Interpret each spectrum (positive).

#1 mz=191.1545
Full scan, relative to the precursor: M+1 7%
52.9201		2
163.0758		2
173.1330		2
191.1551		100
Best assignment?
Composition C12H19N2+; not identified further. This ion alone may not settle the call. tR 154 s. Energy setting: 30.

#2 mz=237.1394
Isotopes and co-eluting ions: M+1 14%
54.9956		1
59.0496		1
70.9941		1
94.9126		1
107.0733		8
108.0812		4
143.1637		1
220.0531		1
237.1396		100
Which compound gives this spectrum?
Composition C16H17N2+; not identified further. A better scan would help confirm this. tR 164 s. Energy setting: 30.
Fragment ions: 237.1396: precursor | 108.0812: C7H10N+ | 107.0733: C7H9N+•

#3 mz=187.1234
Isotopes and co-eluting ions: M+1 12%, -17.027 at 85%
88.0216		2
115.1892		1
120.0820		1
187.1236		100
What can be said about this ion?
Composition C12H15N2+; not identified further. This ion alone may not settle the call. tR 166 s. Energy setting: 30.

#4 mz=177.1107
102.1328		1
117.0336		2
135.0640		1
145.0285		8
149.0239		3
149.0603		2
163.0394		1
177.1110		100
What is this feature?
Composition C11H14NO+; not identified further. The selected precursor is its M+1 isotope peak. tR 169 s. Energy setting: 30.

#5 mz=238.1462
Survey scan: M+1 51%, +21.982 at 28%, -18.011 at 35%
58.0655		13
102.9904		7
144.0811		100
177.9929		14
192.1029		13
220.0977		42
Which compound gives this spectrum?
Low-mass fragments fit 58.0655 C3H8N+. tR 173 s. Energy setting: 30.

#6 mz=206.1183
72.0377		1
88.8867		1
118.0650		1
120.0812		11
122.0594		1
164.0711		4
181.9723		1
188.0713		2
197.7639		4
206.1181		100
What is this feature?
C12H16NO2+; most likely C12H15NO2 as [M+H]+. No structure assigned. tR 181 s. Energy setting: 30.
Fragment ions: 206.1181: precursor | 164.0711: C9H10NO2+ loss of C3H6 | 122.0594: C7H8NO+ loss of C5H8O | 120.0812: C8H10N+ loss of C4H6O2 | 118.0650: C8H8N+ loss of C4H8O2

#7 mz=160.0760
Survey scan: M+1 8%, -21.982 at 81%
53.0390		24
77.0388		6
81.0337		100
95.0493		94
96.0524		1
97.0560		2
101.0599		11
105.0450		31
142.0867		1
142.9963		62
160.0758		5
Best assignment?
Ion formula probably C10H10NO+. tR 183 s. Energy setting: 30.
Structure candidates for C10H9NO [M+H]+, most likely first: N-prop-2-ynylbenzamide, C#CCNC(=O)c1ccccc1 (0.17) | something else (0.83)
Fragment ions: 160.0758: precursor | 95.0493: C6H7O+ loss of C4H3N | 81.0337: C5H5O+ loss of C5H5N | 77.0388: C6H5+ loss of C4H5NO | 53.0390: C4H5+

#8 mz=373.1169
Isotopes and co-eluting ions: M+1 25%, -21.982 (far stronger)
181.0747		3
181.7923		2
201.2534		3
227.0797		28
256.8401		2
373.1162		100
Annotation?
Ion formula probably C20H18N2NaO4+. tR 185 s. Energy setting: 30.
Structure candidates for C20H18N2O4 [M+Na]+, most likely first: O=C(C=Cc1ccc(O)cc1)NC(Cc1c[nH]c2ccccc12)C(=O)O (0.24) | something else (0.76)
Fragment ions: 373.1162: precursor | 227.0797: C11H12N2NaO2+ | 181.0747: C10H10N2Na+

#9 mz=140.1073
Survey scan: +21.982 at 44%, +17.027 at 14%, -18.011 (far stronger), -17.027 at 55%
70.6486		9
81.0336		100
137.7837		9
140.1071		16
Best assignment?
Composition C8H14NO+; not identified further. This ion alone may not settle the call. tR 185 s. Energy setting: 30.
Fragment ions: 140.1071: precursor | 81.0336: C5H5O+ loss of C3H9N

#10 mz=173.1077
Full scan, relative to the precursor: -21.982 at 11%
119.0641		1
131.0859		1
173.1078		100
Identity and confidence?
Ion formula probably C11H13N2+. A better scan would help confirm this. tR 196 s. Energy setting: 30.
Fragment ions: 173.1078: precursor | 131.0859: C10H11+ loss of CH2N2

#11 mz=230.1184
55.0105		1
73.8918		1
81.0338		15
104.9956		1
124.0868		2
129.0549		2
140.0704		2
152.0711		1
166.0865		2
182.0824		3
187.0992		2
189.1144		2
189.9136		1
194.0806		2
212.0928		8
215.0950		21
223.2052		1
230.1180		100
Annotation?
Low-mass fragments fit 152.0711 C8H10NO2+, 124.0868 C6H10N3+, 81.0338 C5H5O+. The spectrum may be mixed. tR 198 s. Energy setting: 30.

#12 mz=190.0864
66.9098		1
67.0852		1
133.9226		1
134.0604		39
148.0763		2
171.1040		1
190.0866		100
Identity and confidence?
C11H12NO2+; most likely C11H11NO2 as [M+H]+. No structure assigned. A better scan would help confirm this. tR 199 s. Energy setting: 30.
Fragment ions: 190.0866: precursor | 148.0763: C9H10NO+ loss of C2H2O | 134.0604: C8H8NO+ loss of C3H4O

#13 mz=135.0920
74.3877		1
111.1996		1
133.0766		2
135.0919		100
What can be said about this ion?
Composition C8H11N2+; not identified further. A better scan would help confirm this. The spectrum may be mixed. tR 211 s. Energy setting: 30.

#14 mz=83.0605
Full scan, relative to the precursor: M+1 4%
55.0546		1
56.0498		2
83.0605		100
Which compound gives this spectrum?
C4H7N2+; most likely C4H6N2 as [M+H]+. No structure assigned. tR 212 s. Energy setting: 30.
Structure candidates for C4H6N2 [M+H]+, most likely first: Fomepizole, Cc1cn[nH]c1 (0.35) | 4-methylimidazole, Cc1cnc[nH]1 (0.05) | N-methylpyrazole, Cn1cccn1 (0.04) | 5-methyl-1H-pyrazole, Cc1ccn[nH]1 (0.03) | 1-Methylimidazole, Cn1ccnc1 (0.03) | something else (0.50)
Fragment ions: 83.0605: precursor | 56.0498: C3H6N+ loss of HCN

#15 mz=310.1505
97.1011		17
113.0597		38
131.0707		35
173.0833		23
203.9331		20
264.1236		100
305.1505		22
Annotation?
Low-mass fragments fit 131.0707 C6H11O3+, 113.0597 C6H9O2+, 97.1011 C7H13+. tR 216 s. Energy setting: 30.

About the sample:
Organism or sample type: Homo sapiens
Acquired on: Thermo Q Exactive Plus Orbitrap
Sample metadata: time: time point 14; method: HILIC, positive mode; material: jejunum lumen supernatant; factor: Time point 14
Data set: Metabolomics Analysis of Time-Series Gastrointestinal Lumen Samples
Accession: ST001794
